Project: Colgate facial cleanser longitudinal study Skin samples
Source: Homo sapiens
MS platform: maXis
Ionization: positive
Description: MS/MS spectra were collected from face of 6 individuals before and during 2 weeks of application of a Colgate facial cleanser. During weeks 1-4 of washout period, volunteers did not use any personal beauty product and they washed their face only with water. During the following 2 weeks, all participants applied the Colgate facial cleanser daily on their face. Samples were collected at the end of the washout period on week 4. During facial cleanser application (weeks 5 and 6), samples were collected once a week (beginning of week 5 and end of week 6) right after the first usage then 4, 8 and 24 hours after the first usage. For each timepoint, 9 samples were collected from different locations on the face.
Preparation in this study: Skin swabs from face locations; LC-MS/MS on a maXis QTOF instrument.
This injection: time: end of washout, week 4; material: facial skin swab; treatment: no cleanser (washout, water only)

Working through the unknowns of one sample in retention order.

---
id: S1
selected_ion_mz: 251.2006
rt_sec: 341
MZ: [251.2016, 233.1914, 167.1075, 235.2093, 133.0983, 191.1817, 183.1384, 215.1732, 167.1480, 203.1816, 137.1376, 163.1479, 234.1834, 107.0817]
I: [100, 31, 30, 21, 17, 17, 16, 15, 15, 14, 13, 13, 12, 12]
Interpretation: Likely formula C16H26O2 ([M+H]+, ion C16H27O2+).

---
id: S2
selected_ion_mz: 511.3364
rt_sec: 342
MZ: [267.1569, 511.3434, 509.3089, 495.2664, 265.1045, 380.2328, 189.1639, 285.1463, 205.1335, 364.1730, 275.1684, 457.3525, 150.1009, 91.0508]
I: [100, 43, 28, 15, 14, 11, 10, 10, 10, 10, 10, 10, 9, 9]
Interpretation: Tentative formulas, best first: C27H47N2O7+ 0.51. The first would be C27H46N2O7 as [M+H]+. Under C27H47N2O7+: fragment formulas: 285.1463 C13H21N2O5+, 267.1569 C15H23O4+, 205.1335 C12H17N2O+, 189.1639 C14H21+, 91.0508 C2H7N2O2+. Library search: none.

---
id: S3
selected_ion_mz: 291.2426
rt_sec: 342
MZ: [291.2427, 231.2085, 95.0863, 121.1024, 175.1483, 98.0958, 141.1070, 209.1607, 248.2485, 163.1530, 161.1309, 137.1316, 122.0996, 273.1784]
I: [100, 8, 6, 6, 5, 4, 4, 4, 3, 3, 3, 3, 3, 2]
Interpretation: Tentative composition C18H31N2O+.

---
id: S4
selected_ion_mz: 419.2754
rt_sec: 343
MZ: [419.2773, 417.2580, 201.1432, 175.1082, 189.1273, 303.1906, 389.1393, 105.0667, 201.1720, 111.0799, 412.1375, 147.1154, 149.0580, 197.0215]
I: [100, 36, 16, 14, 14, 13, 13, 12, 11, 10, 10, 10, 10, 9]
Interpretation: Tentative composition C25H39O5+. This scan alone may not settle the call.

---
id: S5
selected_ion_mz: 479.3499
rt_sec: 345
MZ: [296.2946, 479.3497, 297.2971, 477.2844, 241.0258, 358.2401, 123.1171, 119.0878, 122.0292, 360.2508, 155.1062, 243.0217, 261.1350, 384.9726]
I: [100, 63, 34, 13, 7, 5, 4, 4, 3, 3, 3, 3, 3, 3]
label: ["C19H38NO+", "C24H51N2O5S+ precursor", null, null, null, null, "C9H15+", null, null, null, null, null, null, null]
Interpretation: Likely CCCCCCCCCCCCCCCC(=O)NCCC[N+](C)(C)CC(O)CS(=O)(=O)[O-] or a close isomer (C24H50N2O5S, [M+H]+).
Chance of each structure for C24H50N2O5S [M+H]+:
CCCCCCCCCCCCCCCC(=O)NCCC[N+](C)(C)CC(O)CS(=O)(=O)[O-] 0.75
other 0.25

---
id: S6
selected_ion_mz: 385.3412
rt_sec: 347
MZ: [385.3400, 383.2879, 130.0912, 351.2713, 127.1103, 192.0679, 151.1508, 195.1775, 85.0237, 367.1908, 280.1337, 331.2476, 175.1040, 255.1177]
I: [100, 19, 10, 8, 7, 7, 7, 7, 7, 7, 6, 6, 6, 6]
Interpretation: Composition C22H45N2O3+; not identified further. This scan alone may not settle the call.

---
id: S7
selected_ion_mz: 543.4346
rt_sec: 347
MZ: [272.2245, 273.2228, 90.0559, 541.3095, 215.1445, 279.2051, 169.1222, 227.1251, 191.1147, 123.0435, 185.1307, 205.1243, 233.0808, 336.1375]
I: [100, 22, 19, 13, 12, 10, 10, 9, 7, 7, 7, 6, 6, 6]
label: [null, "C19H29O+", "C3H8NO2+", null, null, "C16H27N2O2+", "C10H17O2+", "C7H19N2O6+", null, "C7H7O2+", "C14H17+", null, "C13H13O4+", null]
Interpretation: Tentative composition C30H59N2O6+. This scan alone may not settle the call.

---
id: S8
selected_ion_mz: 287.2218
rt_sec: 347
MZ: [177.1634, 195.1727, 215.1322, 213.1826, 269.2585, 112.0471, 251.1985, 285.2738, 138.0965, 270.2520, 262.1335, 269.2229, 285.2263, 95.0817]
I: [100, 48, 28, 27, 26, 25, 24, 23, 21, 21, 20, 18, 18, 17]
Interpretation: Tentative composition C16H31O4+. Some main peaks are unassigned, so the spectrum may be mixed.

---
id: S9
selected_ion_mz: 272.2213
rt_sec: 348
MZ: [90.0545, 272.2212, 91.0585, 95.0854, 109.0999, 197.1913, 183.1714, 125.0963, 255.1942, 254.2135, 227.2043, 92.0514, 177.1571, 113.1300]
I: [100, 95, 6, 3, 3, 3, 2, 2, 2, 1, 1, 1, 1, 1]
label: ["C3H8NO2+", "C15H30NO3+ precursor", null, null, null, null, null, null, null, null, null, null, null, null]
Interpretation: Likely 2-(dodecanoylamino)propanoic acid, CCCCCCCCCCCC(=O)NC(C)C(=O)O or a close isomer (C15H29NO3, [M+H]+). Likely class: Carboxylic acids and derivatives.
Chance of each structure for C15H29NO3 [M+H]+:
2-(dodecanoylamino)propanoic acid, CCCCCCCCCCCC(=O)NC(C)C(=O)O 0.40
N-Dodecanoyl-N-methylglycine, CCCCCCCCCCCC(=O)N(C)CC(=O)O 0.17
other 0.43

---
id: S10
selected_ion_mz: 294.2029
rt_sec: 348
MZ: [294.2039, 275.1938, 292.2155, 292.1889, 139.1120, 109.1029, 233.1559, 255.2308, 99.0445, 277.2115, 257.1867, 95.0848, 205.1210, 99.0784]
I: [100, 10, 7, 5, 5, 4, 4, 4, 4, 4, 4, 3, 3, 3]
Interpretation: Tentative composition C15H29NNaO3+. This scan alone may not settle the call.

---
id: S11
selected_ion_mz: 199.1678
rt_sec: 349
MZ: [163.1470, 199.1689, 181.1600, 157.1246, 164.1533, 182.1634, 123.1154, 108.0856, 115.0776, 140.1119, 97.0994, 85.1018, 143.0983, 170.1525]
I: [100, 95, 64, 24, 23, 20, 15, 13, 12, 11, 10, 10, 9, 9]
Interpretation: Composition C12H23O2+; not identified further. This scan alone may not settle the call.

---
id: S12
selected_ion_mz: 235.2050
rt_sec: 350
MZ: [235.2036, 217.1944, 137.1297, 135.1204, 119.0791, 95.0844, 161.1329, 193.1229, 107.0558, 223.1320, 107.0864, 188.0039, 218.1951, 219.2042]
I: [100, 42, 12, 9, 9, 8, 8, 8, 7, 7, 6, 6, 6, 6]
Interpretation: Tentative composition C16H27O+.

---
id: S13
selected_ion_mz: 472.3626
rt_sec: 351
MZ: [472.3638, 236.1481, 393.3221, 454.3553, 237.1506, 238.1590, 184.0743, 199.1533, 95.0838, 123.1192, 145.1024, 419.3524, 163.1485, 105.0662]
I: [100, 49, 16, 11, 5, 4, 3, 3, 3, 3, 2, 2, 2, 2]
label: ["C26H50NO6+ precursor", "C10H22NO5+", "C21H45O6+ loss of C5H5N", "C26H48NO5+ loss of H2O", null, "C17H20N+", "C12H10NO+", null, null, null, null, null, "C12H19+", null]
Interpretation: Tentative composition C26H50NO6+.

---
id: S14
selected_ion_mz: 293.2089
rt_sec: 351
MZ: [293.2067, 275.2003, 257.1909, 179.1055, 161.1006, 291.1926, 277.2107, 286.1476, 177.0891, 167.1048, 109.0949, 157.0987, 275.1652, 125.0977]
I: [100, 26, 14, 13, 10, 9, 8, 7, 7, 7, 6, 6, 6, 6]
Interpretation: Tentative formulas, best first: C18H29O3+ 0.73. Under C18H29O3+: assigned ions: 275.2003 C18H27O2+, 257.1909 C18H25O+, 179.1055 C11H15O2+. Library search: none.

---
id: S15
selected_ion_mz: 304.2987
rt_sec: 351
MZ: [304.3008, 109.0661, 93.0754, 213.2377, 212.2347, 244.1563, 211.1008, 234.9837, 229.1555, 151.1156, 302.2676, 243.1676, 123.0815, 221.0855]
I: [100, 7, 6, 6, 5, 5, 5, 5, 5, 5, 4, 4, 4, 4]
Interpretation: Tentative composition C21H38N+.

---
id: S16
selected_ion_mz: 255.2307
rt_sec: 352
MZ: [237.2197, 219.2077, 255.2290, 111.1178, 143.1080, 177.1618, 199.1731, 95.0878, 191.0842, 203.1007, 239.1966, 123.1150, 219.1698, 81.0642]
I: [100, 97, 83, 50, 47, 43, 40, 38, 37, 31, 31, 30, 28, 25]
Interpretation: Mass differences fit H2O to 237.2197. No formula scored well. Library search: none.

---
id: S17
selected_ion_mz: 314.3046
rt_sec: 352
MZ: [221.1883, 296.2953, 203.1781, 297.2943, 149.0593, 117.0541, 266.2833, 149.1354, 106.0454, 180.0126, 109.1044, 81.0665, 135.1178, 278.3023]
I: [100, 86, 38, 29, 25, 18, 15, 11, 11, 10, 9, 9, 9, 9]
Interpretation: Likely formula C19H39NO2 ([M+H]+, ion C19H40NO2+). Some main peaks are unassigned, so the spectrum may be mixed.

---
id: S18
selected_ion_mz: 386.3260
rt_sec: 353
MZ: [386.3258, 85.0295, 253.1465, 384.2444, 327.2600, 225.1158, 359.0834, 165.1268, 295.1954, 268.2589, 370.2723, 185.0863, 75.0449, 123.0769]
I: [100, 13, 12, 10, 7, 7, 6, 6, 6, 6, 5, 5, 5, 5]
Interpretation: Fragments with one fitting formula: 85.0295 C4H5O2+, 75.0449 C3H7O2+. No formula scored well. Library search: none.

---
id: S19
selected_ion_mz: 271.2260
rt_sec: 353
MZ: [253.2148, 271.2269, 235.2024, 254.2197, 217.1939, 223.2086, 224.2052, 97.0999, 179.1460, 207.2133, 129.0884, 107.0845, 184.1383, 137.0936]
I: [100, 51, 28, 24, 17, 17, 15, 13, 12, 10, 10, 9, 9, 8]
label: ["C16H29O2+ loss of H2O", "C16H31O3+ precursor", null, null, "C16H25+ loss of 3 H2O", null, null, "C7H13+", null, null, null, "C8H11+", null, null]
Interpretation: Tentative composition C16H31O3+.

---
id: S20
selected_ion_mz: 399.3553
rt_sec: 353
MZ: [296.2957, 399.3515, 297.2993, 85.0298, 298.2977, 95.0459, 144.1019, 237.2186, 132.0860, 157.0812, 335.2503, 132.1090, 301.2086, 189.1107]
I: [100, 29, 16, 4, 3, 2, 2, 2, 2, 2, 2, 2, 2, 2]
label: ["C19H38NO+", null, null, null, null, null, null, null, null, null, null, null, null, null]
Interpretation: Likely pendecamaine, CCCCCCCCCCCCCCCC(=O)NCCC[N+](C)(C)CC(=O)[O-] or a close isomer (C23H46N2O3, [M+H]+). Likely class: Carboxylic acids and derivatives.
Chance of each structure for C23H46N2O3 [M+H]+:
pendecamaine, CCCCCCCCCCCCCCCC(=O)NCCC[N+](C)(C)CC(=O)[O-] 0.78
other 0.22

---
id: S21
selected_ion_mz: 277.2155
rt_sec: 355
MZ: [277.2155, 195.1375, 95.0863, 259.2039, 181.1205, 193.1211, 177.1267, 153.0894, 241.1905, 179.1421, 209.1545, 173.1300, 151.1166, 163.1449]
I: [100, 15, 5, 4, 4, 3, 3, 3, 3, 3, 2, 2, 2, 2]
label: ["C18H29O2+ precursor", "C12H19O2+ loss of C6H10", "C7H11+", "C18H27O+ loss of H2O", null, "C12H17O2+ loss of C6H12", "C12H17O+", null, null, "C12H19O+ loss of C6H10O", "C13H21O2+ loss of C5H8", null, null, null]
Interpretation: A weak lead: FA 18:4, C18H28O2, [M+H]+.

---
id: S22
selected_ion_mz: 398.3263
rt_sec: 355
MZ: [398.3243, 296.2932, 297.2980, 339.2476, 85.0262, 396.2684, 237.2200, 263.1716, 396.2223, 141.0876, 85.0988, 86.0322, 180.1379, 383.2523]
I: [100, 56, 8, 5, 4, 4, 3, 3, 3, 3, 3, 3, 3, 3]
label: ["C23H44NO4+ precursor", "C19H38NO+", null, null, null, null, "C16H29O+", null, null, null, null, null, "C11H18NO+", null]
Interpretation: Tentative composition C23H44NO4+. Likely class: Fatty Acyls.

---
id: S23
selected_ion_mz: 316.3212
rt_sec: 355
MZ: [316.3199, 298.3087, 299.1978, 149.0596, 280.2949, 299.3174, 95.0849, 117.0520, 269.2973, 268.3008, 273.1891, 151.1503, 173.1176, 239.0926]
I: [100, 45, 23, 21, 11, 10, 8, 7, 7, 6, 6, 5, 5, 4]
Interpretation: Likely formula C19H41NO2 ([M+H]+, ion C19H42NO2+).

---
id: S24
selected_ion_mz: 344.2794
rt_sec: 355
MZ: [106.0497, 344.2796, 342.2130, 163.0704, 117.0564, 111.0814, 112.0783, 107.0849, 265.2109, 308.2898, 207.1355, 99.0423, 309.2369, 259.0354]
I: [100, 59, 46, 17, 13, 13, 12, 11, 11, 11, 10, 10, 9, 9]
label: ["C3H8NO3+", "C19H38NO4+ precursor", null, null, null, "C7H11O+", null, "C8H11+", null, null, null, null, null, null]
Interpretation: Tentative composition C19H38NO4+.

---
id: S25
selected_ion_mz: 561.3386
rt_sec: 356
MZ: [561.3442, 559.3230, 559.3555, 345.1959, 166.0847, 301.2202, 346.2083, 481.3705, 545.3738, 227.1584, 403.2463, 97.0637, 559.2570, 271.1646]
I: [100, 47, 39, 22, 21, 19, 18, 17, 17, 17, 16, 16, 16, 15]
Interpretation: Mass differences fit HPO3 to 481.3705. No formula scored well. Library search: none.

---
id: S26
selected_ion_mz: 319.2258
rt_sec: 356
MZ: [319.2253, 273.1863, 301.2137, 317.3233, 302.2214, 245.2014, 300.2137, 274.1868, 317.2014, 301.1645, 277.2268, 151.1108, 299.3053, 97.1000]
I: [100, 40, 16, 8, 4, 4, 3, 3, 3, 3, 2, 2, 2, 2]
label: ["C20H31O3+ precursor", "C18H25O2+ loss of C2H6O", "C20H29O2+ loss of H2O", null, null, null, null, null, null, null, null, "C10H15O+", null, "C7H13+"]
Interpretation: Likely formula C20H30O3 ([M+H]+, ion C20H31O3+).

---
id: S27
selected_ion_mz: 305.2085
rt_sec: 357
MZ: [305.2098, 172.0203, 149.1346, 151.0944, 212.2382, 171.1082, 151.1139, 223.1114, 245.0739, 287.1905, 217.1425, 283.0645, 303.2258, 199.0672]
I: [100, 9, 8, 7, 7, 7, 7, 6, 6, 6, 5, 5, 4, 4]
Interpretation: Tentative composition C17H30NaO3+. This ion alone may not settle the call.

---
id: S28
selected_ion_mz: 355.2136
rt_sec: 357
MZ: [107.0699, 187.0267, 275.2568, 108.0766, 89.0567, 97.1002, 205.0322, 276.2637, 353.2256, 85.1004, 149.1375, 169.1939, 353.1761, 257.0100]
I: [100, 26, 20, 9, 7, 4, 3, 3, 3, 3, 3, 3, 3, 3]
label: ["C4H11O3+", "C4H11O6S+", "C16H35O3+ loss of SO3", null, null, "C7H13+", null, null, null, null, null, null, null, null]
Interpretation: Likely 2-(2-dodecoxyethoxy)ethyl hydrogen sulfate, CCCCCCCCCCCCOCCOCCOS(=O)(=O)O or a close isomer (C16H34O6S, [M+H]+). Likely class: Organic sulfuric acids and derivatives.
Chance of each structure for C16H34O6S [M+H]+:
2-(2-dodecoxyethoxy)ethyl hydrogen sulfate, CCCCCCCCCCCCOCCOCCOS(=O)(=O)O 0.73
other 0.27

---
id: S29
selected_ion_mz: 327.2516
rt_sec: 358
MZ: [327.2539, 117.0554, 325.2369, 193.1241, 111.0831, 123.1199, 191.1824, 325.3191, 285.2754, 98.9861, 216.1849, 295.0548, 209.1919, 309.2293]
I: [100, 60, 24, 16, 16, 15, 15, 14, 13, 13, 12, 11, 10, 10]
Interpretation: Tentative composition C19H35O4+.
